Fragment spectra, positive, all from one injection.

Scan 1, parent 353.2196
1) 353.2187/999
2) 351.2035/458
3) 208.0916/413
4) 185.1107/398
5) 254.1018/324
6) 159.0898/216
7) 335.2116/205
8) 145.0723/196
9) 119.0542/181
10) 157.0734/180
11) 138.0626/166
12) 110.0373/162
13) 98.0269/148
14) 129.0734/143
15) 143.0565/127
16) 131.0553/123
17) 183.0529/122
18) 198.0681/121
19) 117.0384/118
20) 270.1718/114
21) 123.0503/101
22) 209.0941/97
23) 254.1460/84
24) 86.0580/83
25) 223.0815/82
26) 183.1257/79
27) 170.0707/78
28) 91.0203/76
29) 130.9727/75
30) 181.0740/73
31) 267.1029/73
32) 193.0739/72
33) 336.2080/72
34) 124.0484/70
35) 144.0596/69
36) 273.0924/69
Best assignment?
Unknown. Elutes at 248 s.

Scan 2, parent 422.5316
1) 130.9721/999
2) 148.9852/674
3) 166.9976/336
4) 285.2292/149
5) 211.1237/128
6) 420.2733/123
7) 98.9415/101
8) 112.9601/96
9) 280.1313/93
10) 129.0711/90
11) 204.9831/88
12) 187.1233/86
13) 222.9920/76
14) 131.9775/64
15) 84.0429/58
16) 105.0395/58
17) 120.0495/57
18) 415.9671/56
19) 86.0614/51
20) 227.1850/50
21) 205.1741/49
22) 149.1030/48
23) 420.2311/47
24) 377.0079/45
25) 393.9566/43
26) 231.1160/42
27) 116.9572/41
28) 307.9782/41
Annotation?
Likely inorganic or metal-containing ion. (p = 0.80). Elutes at 267 s.

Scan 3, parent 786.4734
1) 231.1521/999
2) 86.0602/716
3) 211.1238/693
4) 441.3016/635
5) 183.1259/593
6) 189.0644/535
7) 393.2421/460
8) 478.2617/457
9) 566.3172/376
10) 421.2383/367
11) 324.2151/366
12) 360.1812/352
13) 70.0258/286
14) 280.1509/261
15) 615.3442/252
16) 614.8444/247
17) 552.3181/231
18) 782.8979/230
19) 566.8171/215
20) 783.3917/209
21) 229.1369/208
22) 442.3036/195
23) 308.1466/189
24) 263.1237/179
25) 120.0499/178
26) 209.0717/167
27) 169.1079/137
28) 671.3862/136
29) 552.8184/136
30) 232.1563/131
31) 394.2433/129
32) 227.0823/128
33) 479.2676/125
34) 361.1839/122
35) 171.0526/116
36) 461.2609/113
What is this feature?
Low-mass fragments fit 169.1079 C7H13N4O+, 86.0602 C4H8NO+. Elutes at 229 s.

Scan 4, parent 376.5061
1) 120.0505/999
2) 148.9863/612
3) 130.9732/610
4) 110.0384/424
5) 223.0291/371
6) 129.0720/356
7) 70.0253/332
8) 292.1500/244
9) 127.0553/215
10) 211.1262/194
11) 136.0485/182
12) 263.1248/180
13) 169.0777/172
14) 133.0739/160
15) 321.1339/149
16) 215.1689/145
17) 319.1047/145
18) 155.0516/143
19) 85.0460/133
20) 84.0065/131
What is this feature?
Likely inorganic or metal-containing ion. A better scan would help confirm this. (p = 0.70). Elutes at 258 s.

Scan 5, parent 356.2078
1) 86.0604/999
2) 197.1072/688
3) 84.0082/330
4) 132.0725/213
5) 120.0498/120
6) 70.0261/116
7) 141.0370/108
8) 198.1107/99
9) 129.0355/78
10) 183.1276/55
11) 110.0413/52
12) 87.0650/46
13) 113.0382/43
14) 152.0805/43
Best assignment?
Low-mass fragments fit 86.0604 C4H8NO+, 84.0082 C3H2NO2+. Elutes at 192 s.

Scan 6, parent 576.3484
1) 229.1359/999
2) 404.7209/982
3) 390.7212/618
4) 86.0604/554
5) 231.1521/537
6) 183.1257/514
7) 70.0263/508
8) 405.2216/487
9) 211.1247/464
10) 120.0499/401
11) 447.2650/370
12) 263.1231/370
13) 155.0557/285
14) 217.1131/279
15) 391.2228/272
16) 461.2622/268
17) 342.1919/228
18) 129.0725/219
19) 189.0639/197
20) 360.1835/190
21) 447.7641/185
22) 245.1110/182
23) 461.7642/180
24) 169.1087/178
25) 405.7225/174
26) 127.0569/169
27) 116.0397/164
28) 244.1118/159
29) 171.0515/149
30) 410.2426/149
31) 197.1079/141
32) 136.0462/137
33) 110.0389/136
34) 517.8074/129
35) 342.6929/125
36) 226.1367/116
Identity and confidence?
Low-mass fragments fit 169.1087 C7H13N4O+, 86.0604 C4H8NO+. Elutes at 206 s.

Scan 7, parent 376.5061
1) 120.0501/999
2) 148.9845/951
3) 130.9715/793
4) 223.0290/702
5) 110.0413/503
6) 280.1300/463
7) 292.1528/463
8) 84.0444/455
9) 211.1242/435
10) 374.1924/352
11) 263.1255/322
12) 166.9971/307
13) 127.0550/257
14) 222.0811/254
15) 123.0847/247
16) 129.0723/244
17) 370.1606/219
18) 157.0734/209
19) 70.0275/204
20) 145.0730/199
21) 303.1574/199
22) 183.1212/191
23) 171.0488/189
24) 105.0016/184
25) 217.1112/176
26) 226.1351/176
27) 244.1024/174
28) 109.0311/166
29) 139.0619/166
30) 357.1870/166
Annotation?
Likely inorganic or metal-containing ion. A better scan would help confirm this. (p = 0.74). Elutes at 255 s.

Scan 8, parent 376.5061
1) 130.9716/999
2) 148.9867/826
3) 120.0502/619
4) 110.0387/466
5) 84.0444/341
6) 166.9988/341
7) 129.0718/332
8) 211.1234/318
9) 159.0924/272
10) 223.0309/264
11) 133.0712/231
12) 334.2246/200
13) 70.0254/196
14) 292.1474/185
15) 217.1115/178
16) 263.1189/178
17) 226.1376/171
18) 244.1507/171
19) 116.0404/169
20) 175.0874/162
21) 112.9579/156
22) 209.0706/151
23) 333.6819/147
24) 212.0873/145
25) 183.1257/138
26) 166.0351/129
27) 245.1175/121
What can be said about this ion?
Likely inorganic or metal-containing ion. A better scan would help confirm this. (p = 0.70). Elutes at 257 s.

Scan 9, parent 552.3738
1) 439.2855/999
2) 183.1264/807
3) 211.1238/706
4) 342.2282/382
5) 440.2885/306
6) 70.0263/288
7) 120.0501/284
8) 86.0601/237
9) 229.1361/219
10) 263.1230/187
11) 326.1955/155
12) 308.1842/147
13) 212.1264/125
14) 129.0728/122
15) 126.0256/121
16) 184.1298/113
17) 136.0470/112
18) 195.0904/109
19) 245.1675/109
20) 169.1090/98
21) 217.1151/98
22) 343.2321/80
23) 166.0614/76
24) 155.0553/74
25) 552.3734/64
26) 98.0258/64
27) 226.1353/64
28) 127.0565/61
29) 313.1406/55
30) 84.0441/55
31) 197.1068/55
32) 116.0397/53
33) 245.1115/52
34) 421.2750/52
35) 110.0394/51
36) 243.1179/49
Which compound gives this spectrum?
Low-mass fragments fit 86.0601 C4H8NO+, 84.0441 C4H6NO+. Elutes at 197 s.

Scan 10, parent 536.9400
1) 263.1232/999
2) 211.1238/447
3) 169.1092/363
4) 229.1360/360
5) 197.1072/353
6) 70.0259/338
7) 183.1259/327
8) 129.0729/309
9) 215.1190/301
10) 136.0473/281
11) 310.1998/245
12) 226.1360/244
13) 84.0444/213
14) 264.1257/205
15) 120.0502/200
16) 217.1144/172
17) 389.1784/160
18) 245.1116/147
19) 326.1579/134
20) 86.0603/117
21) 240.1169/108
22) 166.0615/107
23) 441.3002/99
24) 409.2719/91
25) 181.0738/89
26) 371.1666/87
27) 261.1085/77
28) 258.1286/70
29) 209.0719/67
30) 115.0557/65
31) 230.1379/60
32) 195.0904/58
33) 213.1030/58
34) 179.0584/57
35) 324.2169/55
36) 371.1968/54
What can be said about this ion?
Low-mass fragments fit 86.0603 C4H8NO+, 84.0444 C4H6NO+. Commonly read as 84.0444 (glutamate or glutamine fragment), though other structures fit. Elutes at 193 s.

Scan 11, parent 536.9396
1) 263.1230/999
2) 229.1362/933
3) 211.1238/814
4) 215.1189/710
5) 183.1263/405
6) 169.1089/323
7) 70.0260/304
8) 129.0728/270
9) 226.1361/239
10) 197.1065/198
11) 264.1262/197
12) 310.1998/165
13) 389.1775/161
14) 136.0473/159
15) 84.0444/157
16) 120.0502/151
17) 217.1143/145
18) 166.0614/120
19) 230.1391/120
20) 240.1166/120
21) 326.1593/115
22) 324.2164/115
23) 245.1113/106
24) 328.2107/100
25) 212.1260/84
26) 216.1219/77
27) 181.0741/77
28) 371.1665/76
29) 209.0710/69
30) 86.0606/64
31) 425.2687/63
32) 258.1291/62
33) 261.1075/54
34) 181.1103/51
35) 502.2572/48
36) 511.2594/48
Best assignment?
Low-mass fragments fit 86.0606 C4H8NO+, 84.0444 C4H6NO+. Commonly read as 84.0444 (glutamate or glutamine fragment), though other structures fit. Elutes at 190 s.

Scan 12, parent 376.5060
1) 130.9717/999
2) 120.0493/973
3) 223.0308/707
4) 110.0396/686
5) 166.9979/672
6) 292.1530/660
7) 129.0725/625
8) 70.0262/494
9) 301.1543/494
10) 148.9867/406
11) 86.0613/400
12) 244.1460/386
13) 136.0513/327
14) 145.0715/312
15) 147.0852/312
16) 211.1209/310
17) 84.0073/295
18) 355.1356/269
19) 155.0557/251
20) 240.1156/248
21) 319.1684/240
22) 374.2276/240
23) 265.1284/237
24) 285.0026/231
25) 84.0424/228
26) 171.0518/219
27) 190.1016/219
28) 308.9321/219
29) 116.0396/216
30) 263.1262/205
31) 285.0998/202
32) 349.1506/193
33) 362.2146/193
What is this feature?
Likely inorganic or metal-containing ion. A better scan would help confirm this. (p = 0.68). Elutes at 260 s.

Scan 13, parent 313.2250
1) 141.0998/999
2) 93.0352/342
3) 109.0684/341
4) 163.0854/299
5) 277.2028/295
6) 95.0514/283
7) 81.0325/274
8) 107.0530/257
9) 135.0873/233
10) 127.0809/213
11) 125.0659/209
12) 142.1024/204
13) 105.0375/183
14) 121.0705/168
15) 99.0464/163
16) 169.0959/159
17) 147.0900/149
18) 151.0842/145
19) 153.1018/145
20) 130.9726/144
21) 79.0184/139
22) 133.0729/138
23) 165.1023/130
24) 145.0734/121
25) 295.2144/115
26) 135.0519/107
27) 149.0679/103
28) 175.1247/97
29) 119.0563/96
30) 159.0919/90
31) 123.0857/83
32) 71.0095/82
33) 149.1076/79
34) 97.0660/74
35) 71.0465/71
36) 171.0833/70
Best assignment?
Precursor loses H2O to 295.2144, 2 H2O to 277.2028. Low-mass fragments fit 165.1023 C9H13N2O+, 153.1018 C8H13N2O+, 149.1076 C9H13N2+. Elutes at 245 s.

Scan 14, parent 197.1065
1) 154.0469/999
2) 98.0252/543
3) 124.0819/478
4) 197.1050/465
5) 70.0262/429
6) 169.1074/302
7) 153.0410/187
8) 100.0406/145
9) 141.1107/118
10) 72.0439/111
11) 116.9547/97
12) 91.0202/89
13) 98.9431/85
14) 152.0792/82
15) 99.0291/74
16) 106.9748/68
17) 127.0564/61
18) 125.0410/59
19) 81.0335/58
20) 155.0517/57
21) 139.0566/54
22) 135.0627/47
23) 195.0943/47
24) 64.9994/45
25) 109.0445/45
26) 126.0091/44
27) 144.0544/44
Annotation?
Unassigned. Elutes at 239 s.

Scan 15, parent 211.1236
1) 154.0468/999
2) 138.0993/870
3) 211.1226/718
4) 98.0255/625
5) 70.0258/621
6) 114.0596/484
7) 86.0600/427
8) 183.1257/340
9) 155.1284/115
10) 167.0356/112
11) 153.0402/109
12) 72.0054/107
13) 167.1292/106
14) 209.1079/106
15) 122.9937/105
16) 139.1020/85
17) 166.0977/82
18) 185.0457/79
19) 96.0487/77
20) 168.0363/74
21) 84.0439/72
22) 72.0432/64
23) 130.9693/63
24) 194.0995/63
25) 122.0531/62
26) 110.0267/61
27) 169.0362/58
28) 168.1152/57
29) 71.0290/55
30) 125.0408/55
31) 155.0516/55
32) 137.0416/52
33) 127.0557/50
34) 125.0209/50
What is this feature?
Not annotated. Elutes at 234 s.

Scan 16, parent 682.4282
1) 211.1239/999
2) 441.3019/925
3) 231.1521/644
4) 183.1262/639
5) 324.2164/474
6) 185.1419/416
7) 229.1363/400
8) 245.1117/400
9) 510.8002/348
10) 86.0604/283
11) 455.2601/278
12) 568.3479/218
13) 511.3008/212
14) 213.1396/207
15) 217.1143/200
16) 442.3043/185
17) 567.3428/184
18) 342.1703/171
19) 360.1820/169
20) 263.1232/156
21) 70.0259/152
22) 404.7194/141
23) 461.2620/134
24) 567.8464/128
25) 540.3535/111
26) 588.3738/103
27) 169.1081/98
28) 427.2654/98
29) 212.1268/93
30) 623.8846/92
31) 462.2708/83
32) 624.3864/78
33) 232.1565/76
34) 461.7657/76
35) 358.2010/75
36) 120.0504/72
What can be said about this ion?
Low-mass fragments fit 169.1081 C7H13N4O+, 86.0604 C4H8NO+. Elutes at 214 s.

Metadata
Organism listed for the study: Skin microbe isolates
Acquired on: impact HD
Run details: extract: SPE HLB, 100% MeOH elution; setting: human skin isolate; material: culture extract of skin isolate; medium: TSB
Title: Human Skin Microbiome Isolates
MassIVE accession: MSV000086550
